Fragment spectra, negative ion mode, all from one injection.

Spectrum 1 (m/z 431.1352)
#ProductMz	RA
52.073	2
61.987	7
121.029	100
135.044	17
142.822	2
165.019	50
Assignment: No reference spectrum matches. No formula scored well.

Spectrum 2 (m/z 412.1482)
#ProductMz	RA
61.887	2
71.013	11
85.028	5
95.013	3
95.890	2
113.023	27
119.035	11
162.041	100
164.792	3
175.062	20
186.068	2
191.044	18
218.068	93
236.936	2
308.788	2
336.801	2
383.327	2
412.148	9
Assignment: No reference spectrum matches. No formula scored well. By mass alone: 119.035 C4H7O4-.

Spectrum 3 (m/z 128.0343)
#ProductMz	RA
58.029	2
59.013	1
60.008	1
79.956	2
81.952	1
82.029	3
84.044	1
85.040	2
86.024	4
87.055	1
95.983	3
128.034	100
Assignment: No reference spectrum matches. No formula scored well. Losses from the precursor: C2H2O to 86.024, CO2 to 84.044, CH2O2 to 82.029.

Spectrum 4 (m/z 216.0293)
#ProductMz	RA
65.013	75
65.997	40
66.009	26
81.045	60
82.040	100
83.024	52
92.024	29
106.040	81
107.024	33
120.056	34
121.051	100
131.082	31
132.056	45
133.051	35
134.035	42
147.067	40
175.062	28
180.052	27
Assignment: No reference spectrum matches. No formula scored well. Losses from the precursor: HCl to 180.052. By mass alone: 133.051 C5H9O4-, 121.051 C4H9O4-.

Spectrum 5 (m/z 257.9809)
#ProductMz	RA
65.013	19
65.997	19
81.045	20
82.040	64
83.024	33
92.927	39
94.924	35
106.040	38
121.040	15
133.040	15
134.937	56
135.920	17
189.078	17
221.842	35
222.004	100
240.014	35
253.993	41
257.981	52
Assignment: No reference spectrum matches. No formula scored well.

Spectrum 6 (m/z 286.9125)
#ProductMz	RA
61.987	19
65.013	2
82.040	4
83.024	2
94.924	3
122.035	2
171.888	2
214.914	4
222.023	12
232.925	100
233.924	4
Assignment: Reads as inorganic or metal-containing ion.

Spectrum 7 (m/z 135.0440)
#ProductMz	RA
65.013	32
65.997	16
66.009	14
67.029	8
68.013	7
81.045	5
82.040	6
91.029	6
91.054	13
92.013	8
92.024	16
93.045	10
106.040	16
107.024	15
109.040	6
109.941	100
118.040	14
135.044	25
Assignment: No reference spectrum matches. No formula scored well. Losses from the precursor: CO2 to 91.054.

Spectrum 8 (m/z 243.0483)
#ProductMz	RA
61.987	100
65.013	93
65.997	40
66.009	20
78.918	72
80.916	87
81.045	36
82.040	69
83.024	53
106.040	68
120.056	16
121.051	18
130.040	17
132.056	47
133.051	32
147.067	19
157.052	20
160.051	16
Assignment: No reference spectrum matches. No formula scored well. By mass alone: 147.067 C6H11O4-.

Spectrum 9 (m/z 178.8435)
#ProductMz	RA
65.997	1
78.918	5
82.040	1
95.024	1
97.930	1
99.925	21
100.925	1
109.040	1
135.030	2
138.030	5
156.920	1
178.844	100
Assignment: Reads as inorganic or metal-containing ion.

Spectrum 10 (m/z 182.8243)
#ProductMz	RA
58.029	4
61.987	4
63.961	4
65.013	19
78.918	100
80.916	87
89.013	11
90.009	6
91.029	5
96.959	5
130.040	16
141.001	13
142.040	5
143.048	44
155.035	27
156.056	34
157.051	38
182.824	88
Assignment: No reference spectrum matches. No formula scored well.

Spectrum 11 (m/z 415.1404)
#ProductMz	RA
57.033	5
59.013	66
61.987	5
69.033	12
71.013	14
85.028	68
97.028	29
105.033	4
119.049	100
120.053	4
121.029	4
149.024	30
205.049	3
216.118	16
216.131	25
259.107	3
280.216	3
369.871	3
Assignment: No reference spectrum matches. No formula scored well.

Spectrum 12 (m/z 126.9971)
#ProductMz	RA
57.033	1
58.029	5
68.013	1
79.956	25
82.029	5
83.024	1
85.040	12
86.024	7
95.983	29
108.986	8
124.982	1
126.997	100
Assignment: Reads as inorganic or metal-containing ion.

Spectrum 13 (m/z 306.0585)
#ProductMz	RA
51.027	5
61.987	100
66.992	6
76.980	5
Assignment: Reads as inorganic or metal-containing ion.

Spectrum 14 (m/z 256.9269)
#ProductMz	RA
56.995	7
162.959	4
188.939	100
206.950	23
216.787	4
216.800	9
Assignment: Reads as inorganic or metal-containing ion.

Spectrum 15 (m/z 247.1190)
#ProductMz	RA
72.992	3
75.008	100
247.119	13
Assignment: Best ion formula, uncertain: C11H19O6-.
